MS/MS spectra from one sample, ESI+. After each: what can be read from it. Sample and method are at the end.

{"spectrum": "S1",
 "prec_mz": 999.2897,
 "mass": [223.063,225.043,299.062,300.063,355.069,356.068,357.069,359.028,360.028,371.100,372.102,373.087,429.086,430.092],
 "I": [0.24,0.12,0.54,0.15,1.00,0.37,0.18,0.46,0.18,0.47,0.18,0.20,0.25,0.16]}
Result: Reads as siloxane background ion. (p = 0.95). It comes off at 10.4 min.

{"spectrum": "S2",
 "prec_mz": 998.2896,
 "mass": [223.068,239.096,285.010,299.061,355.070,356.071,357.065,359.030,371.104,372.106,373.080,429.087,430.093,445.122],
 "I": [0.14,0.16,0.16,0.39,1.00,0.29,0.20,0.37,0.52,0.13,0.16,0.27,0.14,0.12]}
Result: Reads as siloxane background ion. (p = 0.95). It comes off at 10.4 min.

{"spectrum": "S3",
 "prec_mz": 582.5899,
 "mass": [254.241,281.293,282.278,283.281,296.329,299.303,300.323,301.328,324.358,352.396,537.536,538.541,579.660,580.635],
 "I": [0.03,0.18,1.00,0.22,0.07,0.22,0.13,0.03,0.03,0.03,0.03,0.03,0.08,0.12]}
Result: [M+NH4]+ of C36H72N2O2; a weak lead is N-[2-(hexadecanoylamino)ethyl]octadecanamide, CCCCCCCCCCCCCCCCCC(=O)NCCNC(=O)CCCCCCCCCCCCCCC or something close to it. This scan alone may not settle the call. (p = 0.64). It comes off at 10.4 min.
Chance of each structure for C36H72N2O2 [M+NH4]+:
- 0.64 N-[2-(hexadecanoylamino)ethyl]octadecanamide, CCCCCCCCCCCCCCCCCC(=O)NCCNC(=O)CCCCCCCCCCCCCCC
- 0.36 not listed
Peaks:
- 282.278 = C18H36NO+

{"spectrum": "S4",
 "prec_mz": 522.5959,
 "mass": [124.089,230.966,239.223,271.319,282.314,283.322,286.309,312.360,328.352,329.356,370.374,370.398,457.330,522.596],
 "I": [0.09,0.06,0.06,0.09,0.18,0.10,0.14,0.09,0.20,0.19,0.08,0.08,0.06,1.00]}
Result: Tentative composition C36H76N+. This scan alone may not settle the call. It comes off at 10.5 min.

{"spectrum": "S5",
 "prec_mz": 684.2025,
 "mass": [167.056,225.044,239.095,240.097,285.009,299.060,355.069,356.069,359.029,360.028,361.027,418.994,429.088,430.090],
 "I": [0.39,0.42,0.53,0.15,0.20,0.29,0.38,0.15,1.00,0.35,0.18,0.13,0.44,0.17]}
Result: Reads as siloxane background ion. (p = 0.95). It comes off at 10.7 min.

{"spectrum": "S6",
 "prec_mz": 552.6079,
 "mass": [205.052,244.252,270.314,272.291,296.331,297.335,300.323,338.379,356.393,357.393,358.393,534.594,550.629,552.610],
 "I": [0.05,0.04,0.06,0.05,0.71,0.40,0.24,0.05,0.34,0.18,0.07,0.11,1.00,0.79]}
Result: Tentative composition C37H78NO+. It comes off at 10.7 min.

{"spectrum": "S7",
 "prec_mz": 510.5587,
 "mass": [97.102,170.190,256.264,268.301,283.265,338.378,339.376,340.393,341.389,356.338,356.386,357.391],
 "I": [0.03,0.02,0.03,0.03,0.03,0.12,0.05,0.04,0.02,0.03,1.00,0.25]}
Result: Tentative composition C34H72NO+. This scan alone may not settle the call. It comes off at 10.8 min.

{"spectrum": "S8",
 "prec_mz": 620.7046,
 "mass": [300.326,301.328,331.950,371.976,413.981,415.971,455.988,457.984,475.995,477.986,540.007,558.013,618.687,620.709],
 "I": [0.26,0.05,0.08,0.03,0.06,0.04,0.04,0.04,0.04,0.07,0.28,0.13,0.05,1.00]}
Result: Reads as inorganic or metal-containing ion. This scan alone may not settle the call. (p = 0.78). It comes off at 10.9 min.

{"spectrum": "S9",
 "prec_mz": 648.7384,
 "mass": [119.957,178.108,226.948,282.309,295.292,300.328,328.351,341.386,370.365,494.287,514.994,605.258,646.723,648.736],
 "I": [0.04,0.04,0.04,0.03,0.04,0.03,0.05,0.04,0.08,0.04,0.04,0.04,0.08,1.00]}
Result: Tentative composition C45H94N+. This scan alone may not settle the call. It comes off at 10.9 min.

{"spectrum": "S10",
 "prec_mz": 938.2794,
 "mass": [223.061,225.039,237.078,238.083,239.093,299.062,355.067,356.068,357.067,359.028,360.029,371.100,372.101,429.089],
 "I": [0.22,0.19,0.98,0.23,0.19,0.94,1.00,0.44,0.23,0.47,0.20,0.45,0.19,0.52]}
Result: Reads as siloxane background ion. (p = 0.95). It comes off at 10.9 min.

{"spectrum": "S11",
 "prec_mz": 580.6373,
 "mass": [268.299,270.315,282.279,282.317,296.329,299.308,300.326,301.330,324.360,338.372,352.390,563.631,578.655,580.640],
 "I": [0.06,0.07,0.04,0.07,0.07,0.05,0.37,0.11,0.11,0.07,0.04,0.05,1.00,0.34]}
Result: Tentative composition C39H82NO+. This scan alone may not settle the call. It comes off at 11.0 min.

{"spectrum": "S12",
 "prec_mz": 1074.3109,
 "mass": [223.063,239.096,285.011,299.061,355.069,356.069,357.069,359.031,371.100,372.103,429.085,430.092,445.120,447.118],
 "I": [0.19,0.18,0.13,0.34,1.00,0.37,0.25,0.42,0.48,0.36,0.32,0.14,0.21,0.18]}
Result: Reads as siloxane background ion. (p = 0.95). It comes off at 11.0 min.

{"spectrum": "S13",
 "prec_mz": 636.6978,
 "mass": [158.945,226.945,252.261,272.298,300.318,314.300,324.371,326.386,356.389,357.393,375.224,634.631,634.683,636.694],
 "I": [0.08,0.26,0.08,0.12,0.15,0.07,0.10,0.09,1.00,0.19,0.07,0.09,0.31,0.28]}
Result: Tentative composition C43H90NO+. This scan alone may not settle the call. It comes off at 11.2 min.

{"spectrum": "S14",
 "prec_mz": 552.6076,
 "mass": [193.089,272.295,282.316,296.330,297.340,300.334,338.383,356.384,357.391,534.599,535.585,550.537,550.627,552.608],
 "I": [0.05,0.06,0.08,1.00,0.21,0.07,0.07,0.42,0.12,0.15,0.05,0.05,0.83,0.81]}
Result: Tentative composition C37H78NO+. It comes off at 11.3 min.

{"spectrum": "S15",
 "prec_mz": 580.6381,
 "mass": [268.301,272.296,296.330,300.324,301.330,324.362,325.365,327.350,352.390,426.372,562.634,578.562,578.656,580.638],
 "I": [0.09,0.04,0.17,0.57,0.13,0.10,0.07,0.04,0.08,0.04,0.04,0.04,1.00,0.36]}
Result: Tentative composition C39H82NO+. This scan alone may not settle the call. It comes off at 11.3 min.

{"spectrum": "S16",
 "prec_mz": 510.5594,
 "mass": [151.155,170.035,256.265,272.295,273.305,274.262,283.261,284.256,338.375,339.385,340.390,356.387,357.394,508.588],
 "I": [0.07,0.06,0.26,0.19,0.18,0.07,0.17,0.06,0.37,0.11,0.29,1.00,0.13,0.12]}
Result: The ion is C34H72NO+. This scan alone may not settle the call. It comes off at 11.4 min.

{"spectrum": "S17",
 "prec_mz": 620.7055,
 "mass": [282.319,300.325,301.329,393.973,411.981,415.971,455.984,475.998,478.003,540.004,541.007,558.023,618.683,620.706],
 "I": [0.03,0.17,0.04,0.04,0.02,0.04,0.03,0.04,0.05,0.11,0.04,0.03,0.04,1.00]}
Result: Reads as inorganic or metal-containing ion. This scan alone may not settle the call. (p = 0.78). It comes off at 11.4 min.

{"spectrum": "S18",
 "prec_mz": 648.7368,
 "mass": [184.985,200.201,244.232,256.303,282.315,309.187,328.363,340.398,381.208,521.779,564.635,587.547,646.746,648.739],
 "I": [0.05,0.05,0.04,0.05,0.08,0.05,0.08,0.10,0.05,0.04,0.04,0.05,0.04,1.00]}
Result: Tentative composition C45H94N+. This scan alone may not settle the call. It comes off at 11.4 min.

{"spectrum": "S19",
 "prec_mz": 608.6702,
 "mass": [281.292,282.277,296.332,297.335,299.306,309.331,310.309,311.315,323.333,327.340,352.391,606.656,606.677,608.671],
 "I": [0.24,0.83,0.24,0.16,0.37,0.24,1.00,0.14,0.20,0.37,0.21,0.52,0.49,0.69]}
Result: Tentative composition C41H86NO+. This scan alone may not settle the call. It comes off at 11.4 min.

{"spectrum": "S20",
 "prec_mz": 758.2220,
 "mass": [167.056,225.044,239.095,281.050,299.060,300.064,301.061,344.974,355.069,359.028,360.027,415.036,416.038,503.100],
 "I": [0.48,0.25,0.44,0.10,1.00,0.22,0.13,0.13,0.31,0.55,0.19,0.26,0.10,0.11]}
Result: Reads as siloxane background ion. (p = 0.95). It comes off at 11.5 min.

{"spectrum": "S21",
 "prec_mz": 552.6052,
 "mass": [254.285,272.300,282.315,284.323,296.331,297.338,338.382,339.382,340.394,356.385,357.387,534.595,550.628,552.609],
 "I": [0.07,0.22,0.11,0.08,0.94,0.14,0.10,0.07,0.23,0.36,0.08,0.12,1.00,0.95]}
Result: Tentative composition C37H78NO+. It comes off at 11.8 min.

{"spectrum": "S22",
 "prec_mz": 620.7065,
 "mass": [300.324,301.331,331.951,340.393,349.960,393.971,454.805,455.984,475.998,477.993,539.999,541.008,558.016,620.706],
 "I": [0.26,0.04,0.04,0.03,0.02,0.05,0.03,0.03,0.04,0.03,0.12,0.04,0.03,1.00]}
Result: Reads as inorganic or metal-containing ion. This scan alone may not settle the call. (p = 0.76). It comes off at 11.9 min.

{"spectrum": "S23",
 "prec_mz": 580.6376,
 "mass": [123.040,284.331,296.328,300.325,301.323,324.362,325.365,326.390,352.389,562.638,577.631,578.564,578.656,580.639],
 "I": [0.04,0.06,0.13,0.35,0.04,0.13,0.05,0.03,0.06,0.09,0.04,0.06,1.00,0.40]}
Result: Tentative composition C39H82NO+. This scan alone may not settle the call. It comes off at 12.0 min.

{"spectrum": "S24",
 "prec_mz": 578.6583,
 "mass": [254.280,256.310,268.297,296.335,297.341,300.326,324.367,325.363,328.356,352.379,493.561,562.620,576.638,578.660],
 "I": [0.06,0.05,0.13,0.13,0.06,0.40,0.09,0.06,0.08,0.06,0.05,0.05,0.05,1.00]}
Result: Tentative composition C40H84N+. It comes off at 12.1 min.

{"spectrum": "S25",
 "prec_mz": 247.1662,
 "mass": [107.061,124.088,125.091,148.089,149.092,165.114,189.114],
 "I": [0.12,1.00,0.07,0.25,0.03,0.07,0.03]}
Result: Tentative composition C12H19N6+. (p = 0.74). It comes off at 12.3 min.
Peaks:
- 165.114 = C8H13N4+ (C4H6N2 lost)
- 124.088 = C6H10N3+
- 107.061 = C6H7N2+

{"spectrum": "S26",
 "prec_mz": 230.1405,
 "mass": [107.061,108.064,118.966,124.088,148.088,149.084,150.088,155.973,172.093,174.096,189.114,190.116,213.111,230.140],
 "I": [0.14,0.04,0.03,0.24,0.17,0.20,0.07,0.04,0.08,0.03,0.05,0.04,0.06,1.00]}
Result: Tentative composition C12H16N5+. This scan alone may not settle the call. It comes off at 12.3 min.

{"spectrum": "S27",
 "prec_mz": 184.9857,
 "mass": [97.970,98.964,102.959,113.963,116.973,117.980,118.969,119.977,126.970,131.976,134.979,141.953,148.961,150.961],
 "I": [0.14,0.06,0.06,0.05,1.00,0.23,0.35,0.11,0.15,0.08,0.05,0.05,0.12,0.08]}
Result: Reads as inorganic or metal-containing ion. (p = 0.80). It comes off at 12.4 min.

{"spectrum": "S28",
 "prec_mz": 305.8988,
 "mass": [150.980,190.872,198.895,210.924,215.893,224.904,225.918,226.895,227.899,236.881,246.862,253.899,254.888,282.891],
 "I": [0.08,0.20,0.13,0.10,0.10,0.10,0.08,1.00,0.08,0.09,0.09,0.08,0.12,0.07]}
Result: Reads as inorganic or metal-containing ion. (p = 0.65). It comes off at 12.5 min.

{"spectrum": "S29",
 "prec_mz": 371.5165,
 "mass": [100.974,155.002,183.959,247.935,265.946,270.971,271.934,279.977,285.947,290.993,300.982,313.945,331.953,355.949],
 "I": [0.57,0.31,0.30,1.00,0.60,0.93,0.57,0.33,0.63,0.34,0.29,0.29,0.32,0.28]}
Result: Reads as inorganic or metal-containing ion. (p = 0.65). It comes off at 12.8 min.

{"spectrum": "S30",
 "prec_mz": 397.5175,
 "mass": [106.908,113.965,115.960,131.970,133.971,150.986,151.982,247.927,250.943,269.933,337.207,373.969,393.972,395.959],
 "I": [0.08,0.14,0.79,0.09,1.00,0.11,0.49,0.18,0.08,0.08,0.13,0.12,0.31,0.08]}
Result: Reads as inorganic or metal-containing ion. (p = 0.80). It comes off at 12.8 min.

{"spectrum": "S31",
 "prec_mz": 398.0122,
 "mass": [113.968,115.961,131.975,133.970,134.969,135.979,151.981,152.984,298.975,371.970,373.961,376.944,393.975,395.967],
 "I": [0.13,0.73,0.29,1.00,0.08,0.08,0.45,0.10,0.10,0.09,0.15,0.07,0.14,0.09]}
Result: Reads as inorganic or metal-containing ion. (p = 0.80). It comes off at 12.9 min.

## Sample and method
Mass spectrometer: maXis
Sample: run type: blank; method: C18 reverse phase, ESI positive, maXis Q-TOF
Data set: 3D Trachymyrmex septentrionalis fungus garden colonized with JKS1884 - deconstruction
